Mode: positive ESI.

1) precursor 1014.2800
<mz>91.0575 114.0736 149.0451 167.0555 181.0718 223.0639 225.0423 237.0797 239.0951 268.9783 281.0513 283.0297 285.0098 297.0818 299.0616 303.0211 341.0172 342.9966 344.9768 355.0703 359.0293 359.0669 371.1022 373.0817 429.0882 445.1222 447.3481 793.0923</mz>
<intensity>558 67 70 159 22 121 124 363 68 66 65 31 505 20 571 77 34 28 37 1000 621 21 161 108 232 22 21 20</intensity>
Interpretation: Reads as siloxane background ion. Observed at 718 s.

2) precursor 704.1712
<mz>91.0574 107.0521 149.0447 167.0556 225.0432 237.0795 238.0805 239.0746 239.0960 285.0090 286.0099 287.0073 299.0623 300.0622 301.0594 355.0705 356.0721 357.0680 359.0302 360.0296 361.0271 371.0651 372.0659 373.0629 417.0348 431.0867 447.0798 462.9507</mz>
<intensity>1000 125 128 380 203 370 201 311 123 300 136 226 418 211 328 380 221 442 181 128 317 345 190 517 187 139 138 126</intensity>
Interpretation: Small ions: 149.0447 C5H9O5+. Observed at 747 s.

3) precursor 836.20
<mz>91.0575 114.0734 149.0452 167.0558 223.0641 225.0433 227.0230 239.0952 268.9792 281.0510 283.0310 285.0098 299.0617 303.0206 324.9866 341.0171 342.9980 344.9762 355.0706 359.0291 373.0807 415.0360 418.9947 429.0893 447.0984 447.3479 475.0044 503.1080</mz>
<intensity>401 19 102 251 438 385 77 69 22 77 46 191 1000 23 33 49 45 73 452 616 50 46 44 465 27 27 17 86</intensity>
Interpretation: Reads as siloxane background ion. Observed at 674 s.

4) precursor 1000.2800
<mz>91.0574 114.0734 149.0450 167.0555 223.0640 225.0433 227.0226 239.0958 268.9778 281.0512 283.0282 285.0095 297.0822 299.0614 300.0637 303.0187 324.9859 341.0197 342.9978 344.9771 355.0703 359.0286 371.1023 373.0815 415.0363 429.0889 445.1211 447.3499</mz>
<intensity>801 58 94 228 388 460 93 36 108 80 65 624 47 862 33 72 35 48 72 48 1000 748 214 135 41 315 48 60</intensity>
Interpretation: Reads as siloxane background ion. Observed at 716 s.

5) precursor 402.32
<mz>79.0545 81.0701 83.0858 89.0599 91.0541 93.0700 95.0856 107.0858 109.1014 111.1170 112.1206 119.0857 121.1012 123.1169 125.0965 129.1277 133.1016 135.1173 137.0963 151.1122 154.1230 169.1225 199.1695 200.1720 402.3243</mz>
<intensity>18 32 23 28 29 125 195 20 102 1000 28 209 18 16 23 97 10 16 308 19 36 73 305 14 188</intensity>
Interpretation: Small ions: 169.1225 C10H17O2+, 137.0963 C9H13O+, 129.1277 C8H17O+, 119.0857 C9H11+, 111.1170 C8H15+, 109.1014 C8H13+, 95.0856 C7H11+, 93.0700 C7H9+. Observed at 661 s.

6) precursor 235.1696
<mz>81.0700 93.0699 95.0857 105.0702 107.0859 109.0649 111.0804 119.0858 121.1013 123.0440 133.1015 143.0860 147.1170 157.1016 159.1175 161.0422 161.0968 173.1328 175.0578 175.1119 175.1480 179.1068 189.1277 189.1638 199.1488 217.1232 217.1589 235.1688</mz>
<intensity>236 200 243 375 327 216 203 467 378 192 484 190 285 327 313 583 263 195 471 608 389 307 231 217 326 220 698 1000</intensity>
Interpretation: Small ions: 173.1328 C13H17+, 159.1175 C12H15+, 147.1170 C11H15+, 133.1015 C10H13+, 123.0440 C7H7O2+, 121.1013 C9H13+, 119.0858 C9H11+, 111.0804 C7H11O+, 109.0649 C7H9O+, 107.0859 C8H11+, 105.0702 C8H9+, 95.0857 C7H11+, 93.0699 C7H9+, 81.0700 C6H9+. Observed at 522 s.

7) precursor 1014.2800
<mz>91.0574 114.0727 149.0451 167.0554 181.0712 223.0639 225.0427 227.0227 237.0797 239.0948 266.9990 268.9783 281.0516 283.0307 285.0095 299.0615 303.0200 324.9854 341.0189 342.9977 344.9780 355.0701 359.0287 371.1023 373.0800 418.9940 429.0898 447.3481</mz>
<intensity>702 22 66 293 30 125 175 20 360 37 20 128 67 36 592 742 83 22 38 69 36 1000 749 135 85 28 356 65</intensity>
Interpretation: Reads as siloxane background ion. Observed at 739 s.

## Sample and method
Source given for the study: environmental samples
Mass spectrometer: Q Exactive
This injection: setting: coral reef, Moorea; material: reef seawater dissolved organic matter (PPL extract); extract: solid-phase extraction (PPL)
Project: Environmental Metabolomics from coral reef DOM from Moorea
